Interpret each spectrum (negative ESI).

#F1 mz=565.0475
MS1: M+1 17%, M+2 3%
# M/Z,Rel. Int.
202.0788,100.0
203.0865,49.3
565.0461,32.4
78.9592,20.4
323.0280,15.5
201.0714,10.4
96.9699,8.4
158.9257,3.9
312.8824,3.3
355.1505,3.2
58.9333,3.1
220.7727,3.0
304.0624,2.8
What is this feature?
Ion C15H23N2O17P2-, likely [M-H]- of C15H24N2O17P2; structure open. Likely class: Pyrimidine nucleotides. Estimated probability 0.75. RT 8.1 min. Collision energy 33.
Assigned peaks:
78.9592 = O3P-
96.9699 = H2O4P-
323.0280 = C9H12N2O9P-
565.0461 = C15H23N2O17P2- (precursor)
Possible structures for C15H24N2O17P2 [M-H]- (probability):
Uridine diphosphate glucose, O=c1nc(O)ccn1C1OC(COP(=O)(O)OP(=O)(O)OC2OC(CO)C(O)C(O)C2O)C(O)C1O, p=0.30
not listed, p=0.70

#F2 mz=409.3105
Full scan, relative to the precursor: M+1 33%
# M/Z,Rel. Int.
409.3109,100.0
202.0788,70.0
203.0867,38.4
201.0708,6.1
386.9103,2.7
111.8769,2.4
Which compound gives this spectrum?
Ion C28H41O2-, likely [M-H]- of C28H42O2; structure open. RT 8.1 min. Collision energy 33.

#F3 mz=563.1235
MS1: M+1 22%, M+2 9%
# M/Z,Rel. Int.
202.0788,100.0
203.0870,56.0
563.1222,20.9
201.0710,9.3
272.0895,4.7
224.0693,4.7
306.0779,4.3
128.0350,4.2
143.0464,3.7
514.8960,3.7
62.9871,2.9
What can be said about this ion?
No formula scored well. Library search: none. RT 8.2 min. Collision energy 33.

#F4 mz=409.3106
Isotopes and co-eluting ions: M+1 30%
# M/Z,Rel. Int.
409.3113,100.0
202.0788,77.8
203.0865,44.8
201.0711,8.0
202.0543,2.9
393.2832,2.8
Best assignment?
Ion C28H41O2-, likely [M-H]- of C28H42O2; structure open. RT 8.2 min. Collision energy 33.

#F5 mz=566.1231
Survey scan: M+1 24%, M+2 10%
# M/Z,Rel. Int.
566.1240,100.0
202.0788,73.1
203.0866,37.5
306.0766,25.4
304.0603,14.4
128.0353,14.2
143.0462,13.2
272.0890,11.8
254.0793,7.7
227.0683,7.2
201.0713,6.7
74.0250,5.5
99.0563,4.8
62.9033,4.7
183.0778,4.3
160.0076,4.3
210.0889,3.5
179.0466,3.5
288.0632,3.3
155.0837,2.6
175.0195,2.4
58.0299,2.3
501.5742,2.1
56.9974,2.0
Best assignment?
Low-mass fragments fit 143.0462 C5H7N2O3-, 128.0353 C5H6NO3-, 99.0563 C4H7N2O-, 74.0250 C2H4NO2-. No formula scored well. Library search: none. RT 8.2 min. Collision energy 33.

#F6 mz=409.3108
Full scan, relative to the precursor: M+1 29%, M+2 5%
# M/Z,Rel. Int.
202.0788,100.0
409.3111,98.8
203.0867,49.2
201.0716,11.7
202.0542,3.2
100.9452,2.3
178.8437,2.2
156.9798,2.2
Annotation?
Tentative composition C28H41O2-. RT 8.3 min. Collision energy 33.

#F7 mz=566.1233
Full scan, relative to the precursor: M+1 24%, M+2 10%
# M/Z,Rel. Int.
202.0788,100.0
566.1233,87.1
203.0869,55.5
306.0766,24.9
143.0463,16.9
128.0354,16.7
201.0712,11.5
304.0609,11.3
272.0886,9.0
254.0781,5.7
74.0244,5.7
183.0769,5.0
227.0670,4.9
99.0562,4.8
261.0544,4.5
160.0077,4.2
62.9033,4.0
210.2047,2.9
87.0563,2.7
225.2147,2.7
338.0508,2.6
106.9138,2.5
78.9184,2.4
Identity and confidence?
Low-mass fragments fit 143.0463 C5H7N2O3-, 128.0354 C5H6NO3-, 74.0244 C2H4NO2-. Tentative formulas, best first: C27H24N3O9S-, score 0.33; C18H24N5O16-, score 0.08. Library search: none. RT 8.3 min. Collision energy 33.

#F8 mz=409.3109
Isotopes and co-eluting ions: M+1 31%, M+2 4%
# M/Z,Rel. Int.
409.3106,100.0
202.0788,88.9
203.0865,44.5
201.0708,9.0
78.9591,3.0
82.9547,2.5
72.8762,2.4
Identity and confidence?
Tentative composition C28H41O2-. RT 8.4 min. Collision energy 33.

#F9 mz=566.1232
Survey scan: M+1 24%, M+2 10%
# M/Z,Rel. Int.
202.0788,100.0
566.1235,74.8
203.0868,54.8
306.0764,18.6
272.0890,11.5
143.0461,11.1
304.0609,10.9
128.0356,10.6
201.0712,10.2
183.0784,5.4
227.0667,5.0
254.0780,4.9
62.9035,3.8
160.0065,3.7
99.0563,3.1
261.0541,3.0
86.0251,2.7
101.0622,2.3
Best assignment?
Low-mass fragments fit 143.0461 C5H7N2O3-, 128.0356 C5H6NO3-. Tentative formulas, best first: C18H24N5O16-, score 0.12. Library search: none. RT 8.4 min. Collision energy 33.

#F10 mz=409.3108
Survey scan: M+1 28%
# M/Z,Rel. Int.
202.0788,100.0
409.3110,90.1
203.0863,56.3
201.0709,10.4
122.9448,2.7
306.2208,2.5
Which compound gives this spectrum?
Ion C28H41O2-, likely [M-H]- of C28H42O2; structure open. RT 8.5 min. Collision energy 33.

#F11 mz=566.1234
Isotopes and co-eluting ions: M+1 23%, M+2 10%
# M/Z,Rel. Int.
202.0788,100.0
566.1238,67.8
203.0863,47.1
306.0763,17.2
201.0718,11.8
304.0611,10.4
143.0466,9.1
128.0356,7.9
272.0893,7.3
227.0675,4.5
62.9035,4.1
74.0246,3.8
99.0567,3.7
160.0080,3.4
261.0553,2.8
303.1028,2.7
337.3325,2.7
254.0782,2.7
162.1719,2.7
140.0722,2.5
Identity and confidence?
Low-mass fragments fit 143.0466 C5H7N2O3-, 128.0356 C5H6NO3-. No formula scored well. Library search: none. RT 8.5 min. Collision energy 33.

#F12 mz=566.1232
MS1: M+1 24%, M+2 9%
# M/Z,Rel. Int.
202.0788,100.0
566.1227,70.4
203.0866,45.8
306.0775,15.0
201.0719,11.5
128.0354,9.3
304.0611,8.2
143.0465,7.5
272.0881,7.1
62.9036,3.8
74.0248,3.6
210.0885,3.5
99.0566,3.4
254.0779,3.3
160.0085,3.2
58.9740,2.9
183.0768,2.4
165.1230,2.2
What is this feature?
Low-mass fragments fit 143.0465 C5H7N2O3-, 128.0354 C5H6NO3-. Tentative formulas, best first: C18H24N5O16-, score 0.13. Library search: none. RT 8.6 min. Collision energy 33.

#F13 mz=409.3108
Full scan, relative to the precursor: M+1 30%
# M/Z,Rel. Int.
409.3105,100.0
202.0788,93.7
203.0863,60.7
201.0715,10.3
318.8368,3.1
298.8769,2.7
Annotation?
Tentative composition C28H41O2-. RT 8.6 min. Collision energy 33.

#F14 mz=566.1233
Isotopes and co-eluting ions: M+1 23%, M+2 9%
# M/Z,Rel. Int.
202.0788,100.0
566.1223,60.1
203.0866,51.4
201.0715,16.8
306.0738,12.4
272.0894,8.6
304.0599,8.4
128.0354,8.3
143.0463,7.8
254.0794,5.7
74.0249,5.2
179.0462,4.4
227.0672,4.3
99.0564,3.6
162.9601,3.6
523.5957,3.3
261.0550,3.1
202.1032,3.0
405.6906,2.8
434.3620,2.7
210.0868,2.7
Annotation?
Low-mass fragments fit 143.0463 C5H7N2O3-, 128.0354 C5H6NO3-, 74.0249 C2H4NO2-. Tentative formulas, best first: C27H24N3O9S-, score 0.28. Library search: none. RT 8.7 min. Collision energy 33.

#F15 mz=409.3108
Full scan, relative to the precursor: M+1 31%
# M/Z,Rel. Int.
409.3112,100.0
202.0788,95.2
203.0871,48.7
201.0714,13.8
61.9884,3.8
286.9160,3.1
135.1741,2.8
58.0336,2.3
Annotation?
Tentative composition C28H41O2-. RT 8.7 min. Collision energy 33.

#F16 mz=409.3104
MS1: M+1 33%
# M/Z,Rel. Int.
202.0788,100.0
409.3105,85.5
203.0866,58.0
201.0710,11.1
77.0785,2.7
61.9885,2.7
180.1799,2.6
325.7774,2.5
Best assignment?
Tentative composition C28H41O2-. RT 8.8 min. Collision energy 33.

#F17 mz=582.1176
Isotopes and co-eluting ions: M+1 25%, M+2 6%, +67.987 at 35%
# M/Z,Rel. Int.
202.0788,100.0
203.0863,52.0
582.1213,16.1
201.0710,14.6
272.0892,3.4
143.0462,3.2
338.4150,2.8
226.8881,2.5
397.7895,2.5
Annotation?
Tentative formulas, best first: C16H29N3O18P-, score 0.08. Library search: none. RT 8.9 min. Collision energy 33.

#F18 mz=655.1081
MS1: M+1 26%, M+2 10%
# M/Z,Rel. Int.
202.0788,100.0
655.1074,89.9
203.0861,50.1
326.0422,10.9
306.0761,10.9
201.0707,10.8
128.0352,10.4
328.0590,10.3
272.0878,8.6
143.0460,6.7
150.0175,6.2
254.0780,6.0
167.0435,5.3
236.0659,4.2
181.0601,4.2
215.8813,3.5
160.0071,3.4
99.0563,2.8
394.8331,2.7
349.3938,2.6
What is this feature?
Low-mass fragments fit 143.0460 C5H7N2O3-, 128.0352 C5H6NO3-. No formula scored well. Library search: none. RT 8.9 min. Collision energy 33.

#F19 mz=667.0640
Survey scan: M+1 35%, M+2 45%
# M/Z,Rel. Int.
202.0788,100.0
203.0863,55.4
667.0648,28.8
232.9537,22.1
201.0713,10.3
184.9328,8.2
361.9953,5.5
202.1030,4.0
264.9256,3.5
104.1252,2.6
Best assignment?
Reads as inorganic or metal-containing ion. This scan alone may not settle the call. Estimated probability 0.78. RT 8.9 min. Collision energy 33.

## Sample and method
Instrument: Thermo Orbitrap Exploris 120
Run type: pooled QC
This injection: material: Colon; chromatography: HILIC; ACQUITY UPLC BEH Amide (150 x 2.1 mm, 1.7 μm)
Dataset: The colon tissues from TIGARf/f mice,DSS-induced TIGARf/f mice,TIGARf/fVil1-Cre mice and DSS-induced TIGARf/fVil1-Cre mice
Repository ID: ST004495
